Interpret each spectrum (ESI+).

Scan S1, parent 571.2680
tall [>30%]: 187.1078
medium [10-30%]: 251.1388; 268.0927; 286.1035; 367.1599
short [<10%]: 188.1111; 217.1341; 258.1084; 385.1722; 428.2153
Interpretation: C24H39N6O10+; most likely C24H38N6O10 as [M+H]+. No structure assigned. Confidence 0.78. Observed at 2.2 min.
Annotated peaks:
  187.1078 = C8H15N2O3+
  217.1341 = C13H17N2O+

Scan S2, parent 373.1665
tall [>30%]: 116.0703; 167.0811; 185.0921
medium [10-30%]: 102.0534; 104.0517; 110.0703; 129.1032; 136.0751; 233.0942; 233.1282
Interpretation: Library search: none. Candidate ion formulas, none certain: C19H25N4O2S+, score 0.23. Low-mass fragments fit 129.1032 C6H13N2O+, 116.0703 C5H10NO2+, 102.0534 C4H8NO2+. Observed at 3.4 min.

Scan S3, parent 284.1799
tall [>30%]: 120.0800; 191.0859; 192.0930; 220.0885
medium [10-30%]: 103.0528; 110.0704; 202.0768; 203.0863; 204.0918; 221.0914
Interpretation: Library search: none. Formula: undetermined. Observed at 3.5 min.

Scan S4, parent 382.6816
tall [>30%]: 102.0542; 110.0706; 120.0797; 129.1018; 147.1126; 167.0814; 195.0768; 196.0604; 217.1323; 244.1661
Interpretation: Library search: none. Formula: undetermined. Low-mass fragments fit 102.0542 C4H8NO2+. Observed at 3.7 min.

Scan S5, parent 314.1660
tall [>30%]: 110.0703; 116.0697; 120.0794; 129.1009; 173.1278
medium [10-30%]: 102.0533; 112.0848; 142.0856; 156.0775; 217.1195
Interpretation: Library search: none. Formula: undetermined. Low-mass fragments fit 116.0697 C5H10NO2+, 102.0533 C4H8NO2+. Observed at 3.8 min.

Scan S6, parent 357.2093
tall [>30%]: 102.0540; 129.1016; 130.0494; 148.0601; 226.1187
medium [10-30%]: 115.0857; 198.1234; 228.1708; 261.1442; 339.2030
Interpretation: C16H29N4O5+; most likely C16H28N4O5 as [M+H]+. No structure assigned. A better scan would help confirm this. Confidence 0.83. Observed at 4.0 min.
Structure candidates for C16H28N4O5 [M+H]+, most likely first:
  Pro-Gln-Ile, CCC(C)C(NC(=O)C(CCC(N)=O)NC(=O)C1CCCN1)C(=O)O, p=0.14
  something else, p=0.86
Annotated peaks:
  102.0540 = C4H8NO2+
  115.0857 = C5H11N2O+
  129.1016 = C6H13N2O+
  130.0494 = C5H8NO3+
  148.0601 = C5H10NO4+
  198.1234 = C9H16N3O2+
  228.1708 = C11H22N3O2+
  261.1442 = C11H21N2O5+ (loss of C5H8N2)
  339.2030 = C16H27N4O4+ (loss of H2O)

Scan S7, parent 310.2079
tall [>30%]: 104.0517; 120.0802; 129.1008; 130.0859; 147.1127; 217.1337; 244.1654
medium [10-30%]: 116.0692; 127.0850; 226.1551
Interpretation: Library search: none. Formula: undetermined. Low-mass fragments fit 116.0692 C5H10NO2+. Observed at 4.3 min.

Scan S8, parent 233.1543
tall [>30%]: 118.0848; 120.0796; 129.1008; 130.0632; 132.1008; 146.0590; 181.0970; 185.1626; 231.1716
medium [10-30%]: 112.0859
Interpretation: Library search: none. Formula: undetermined. Observed at 4.5 min.

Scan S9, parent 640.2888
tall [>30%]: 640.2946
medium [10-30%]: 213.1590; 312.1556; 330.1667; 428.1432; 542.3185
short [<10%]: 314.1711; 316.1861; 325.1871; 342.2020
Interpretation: Composition C30H43N5NaO9+; not identified further. Another ion of the same compound would help confirm this. Confidence 0.92. Observed at 4.6 min.

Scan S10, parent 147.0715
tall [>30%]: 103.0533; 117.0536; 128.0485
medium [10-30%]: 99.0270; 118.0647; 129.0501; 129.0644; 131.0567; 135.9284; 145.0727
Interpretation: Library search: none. Formula: undetermined. Observed at 4.6 min.

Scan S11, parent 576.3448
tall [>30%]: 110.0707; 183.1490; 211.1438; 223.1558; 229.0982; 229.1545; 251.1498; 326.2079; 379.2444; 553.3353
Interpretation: [M+H]+ of C28H45N7O6; a weak lead is CC(C)CC(NC(=O)C1CCCN1C(=O)C(CC(C)C)NC(=O)C(N)Cc1cnc[nH]1)C(=O)N1CCCC1C(=O)O or something close to it. Confidence 0.51. Observed at 4.8 min.
Annotated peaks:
  110.0707 = C5H8N3+
  183.1490 = C10H19N2O+
  211.1438 = C11H19N2O2+
  229.1545 = C11H21N2O3+

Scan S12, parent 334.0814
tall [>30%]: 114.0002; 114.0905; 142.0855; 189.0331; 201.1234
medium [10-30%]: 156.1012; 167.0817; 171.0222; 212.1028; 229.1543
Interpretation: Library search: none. Formula: undetermined. Observed at 5.1 min.

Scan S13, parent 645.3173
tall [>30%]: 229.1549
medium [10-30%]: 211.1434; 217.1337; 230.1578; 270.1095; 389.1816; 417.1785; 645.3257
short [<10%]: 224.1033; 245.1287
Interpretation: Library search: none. Formula: undetermined. Observed at 5.8 min.

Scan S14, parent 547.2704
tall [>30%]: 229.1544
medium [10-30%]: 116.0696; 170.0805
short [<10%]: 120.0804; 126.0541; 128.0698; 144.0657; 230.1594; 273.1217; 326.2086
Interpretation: C27H39N4O8+; most likely C27H38N4O8 as [M+H]+. No structure assigned. Confidence 0.81. Observed at 6.2 min.
Annotated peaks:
  116.0696 = C5H10NO2+
  126.0541 = C6H8NO2+
  128.0698 = C6H10NO2+
  144.0657 = C6H10NO3+
  170.0805 = C8H12NO3+
  229.1544 = C11H21N2O3+
  273.1217 = C15H17N2O3+

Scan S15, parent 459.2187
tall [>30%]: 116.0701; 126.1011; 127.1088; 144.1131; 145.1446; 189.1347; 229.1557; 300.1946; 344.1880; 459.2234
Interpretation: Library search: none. Formula: undetermined. Low-mass fragments fit 145.1446 C6H17N4+, 116.0701 C5H10NO2+. Observed at 6.4 min.

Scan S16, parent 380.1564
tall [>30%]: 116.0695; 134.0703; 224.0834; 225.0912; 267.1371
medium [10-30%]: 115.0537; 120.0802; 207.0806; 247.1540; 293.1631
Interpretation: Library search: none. Candidate ion formulas, none certain: C21H22N3O4+, score 0.38. Low-mass fragments fit 116.0695 C5H10NO2+. Observed at 6.7 min.

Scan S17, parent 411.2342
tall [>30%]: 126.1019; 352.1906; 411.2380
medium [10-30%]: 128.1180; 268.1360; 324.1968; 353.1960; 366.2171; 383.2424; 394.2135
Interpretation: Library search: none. Formula: undetermined. Mass differences fit CO to 383.2424. Observed at 8.2 min.

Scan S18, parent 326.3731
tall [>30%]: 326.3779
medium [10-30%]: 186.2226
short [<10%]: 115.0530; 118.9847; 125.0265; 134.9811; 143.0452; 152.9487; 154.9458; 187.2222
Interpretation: [M]+ of C22H48N; a weak lead is Didecyl-dimethylammonium, CCCCCCCCCC[N+](C)(C)CCCCCCCCCC or something close to it. Confidence 0.58. Observed at 11.0 min.
Structure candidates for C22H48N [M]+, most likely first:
  Didecyl-dimethylammonium, CCCCCCCCCC[N+](C)(C)CCCCCCCCCC, p=0.58
  something else, p=0.42
Annotated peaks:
  186.2226 = C12H28N+
  326.3779 = precursor

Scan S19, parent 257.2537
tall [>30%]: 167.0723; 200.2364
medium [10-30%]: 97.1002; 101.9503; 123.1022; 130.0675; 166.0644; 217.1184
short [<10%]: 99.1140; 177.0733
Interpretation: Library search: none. Formula: undetermined. Observed at 11.0 min.

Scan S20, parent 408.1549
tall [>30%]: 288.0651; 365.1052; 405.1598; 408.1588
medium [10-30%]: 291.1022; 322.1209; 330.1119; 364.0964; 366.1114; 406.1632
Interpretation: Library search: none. Formula: undetermined. Mass differences fit C3H6 to 366.1114, C6H6 to 330.1119. Observed at 11.2 min.

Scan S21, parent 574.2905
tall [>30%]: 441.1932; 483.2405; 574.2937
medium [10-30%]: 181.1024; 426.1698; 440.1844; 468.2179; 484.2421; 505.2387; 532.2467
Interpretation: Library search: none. Candidate ion formulas, none certain: C38H40NO4+, score 0.23. Mass differences fit C3H6 to 532.2467. Observed at 13.2 min.

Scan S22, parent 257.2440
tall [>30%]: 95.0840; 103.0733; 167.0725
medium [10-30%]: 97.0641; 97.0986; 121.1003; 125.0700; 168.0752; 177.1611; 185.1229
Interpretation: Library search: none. Formula: undetermined. Observed at 13.4 min.

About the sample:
Sample origin: Photorhabdus or Xenorhabdus
MS platform: impact
Preparation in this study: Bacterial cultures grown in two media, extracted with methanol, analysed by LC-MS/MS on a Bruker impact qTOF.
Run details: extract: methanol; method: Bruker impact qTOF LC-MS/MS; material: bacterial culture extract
Data set: PhotoXeno Thai screen
Accession: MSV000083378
